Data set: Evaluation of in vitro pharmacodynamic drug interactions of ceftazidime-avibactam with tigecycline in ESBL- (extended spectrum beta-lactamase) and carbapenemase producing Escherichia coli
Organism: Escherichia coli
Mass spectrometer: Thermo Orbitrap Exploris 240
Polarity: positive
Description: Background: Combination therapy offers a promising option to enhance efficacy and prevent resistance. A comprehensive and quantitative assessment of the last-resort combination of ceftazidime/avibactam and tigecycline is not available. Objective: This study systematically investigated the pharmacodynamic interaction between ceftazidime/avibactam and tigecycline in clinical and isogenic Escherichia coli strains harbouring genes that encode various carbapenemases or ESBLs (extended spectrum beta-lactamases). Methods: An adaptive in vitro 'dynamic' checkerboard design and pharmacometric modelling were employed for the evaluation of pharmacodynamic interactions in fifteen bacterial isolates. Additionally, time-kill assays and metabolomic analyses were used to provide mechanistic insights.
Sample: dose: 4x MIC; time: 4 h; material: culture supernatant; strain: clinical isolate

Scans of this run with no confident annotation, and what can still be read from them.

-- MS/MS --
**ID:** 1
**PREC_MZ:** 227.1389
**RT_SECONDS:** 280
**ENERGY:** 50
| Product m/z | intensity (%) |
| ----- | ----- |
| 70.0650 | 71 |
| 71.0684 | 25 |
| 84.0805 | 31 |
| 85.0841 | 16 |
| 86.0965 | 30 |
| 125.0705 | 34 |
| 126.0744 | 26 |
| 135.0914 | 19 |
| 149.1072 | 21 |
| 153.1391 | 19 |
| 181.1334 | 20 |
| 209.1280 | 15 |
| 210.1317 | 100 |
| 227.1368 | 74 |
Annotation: Neutral losses: H2O to 209.1280, CH2O2 to 181.1334, C2H2O3 to 153.1391. Fragments with one fitting formula: 149.1072 C9H13N2+, 135.0914 C8H11N2+, 125.0705 C6H9N2O+, 86.0965 C5H12N+, 84.0805 C5H10N+, 70.0650 C4H8N+. No formula scored well. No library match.

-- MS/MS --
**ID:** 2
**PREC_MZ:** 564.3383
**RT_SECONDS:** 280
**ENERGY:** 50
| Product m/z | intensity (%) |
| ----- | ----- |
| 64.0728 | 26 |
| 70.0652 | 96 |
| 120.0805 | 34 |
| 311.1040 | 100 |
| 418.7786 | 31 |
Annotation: Best ion formula, uncertain: C26H47N5NaO7+. This ion alone may not settle the call. Some main peaks are unassigned, so the spectrum may be mixed.

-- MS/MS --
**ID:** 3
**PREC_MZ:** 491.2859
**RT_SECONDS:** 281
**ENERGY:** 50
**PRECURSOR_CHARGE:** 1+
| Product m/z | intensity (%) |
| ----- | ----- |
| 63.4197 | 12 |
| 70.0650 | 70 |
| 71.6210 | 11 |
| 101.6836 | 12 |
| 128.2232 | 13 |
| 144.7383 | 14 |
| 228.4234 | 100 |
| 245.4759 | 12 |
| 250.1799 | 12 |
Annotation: The ion is C25H39N4O6+. A better scan would help confirm this. Some main peaks are unassigned, so the spectrum may be mixed.

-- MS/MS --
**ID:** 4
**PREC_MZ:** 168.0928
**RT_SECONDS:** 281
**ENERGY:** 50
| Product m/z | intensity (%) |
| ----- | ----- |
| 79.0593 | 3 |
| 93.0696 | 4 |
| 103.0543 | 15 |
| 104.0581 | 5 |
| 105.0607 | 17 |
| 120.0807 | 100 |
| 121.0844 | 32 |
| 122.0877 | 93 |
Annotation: The ion is C9H12NO2+. The selected precursor is its M+2 isotope peak.

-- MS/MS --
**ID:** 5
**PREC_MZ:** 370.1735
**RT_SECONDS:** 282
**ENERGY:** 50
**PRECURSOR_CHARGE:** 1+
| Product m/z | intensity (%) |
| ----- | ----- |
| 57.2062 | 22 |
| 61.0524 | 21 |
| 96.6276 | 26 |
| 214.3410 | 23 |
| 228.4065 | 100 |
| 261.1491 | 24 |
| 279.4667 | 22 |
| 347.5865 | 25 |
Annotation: The ion is C15H29KN3O5+. This ion alone may not settle the call. Some main peaks are unassigned, so the spectrum may be mixed.

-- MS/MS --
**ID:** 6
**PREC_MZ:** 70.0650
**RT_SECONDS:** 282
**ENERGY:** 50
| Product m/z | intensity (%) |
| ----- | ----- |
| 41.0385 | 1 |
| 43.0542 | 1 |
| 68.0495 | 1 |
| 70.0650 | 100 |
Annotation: The ion is C4H8N+. (p = 0.99) The spectrum may be mixed.
Peak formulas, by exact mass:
  70.0650 precursor
  43.0542 C3H7+
  41.0385 C3H5+

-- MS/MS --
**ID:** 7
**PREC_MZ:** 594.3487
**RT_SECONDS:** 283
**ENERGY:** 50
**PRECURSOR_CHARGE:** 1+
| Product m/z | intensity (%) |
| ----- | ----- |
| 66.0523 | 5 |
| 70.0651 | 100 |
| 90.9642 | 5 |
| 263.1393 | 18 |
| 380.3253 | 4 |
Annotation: Best ion formula, uncertain: C29H48N5O8+. A better scan would help confirm this. (p = 0.74).
Peak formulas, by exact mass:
  263.1393 C14H19N2O3+
  70.0651 C4H8N+

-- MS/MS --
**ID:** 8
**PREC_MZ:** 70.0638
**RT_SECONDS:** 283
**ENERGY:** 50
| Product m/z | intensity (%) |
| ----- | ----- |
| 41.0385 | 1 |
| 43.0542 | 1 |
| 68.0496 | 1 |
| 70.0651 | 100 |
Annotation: Best ion formula, uncertain: C4H8N+. (p = 0.88) The spectrum may be mixed.
Peak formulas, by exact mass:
  70.0651 precursor
  43.0542 C3H7+
  41.0385 C3H5+
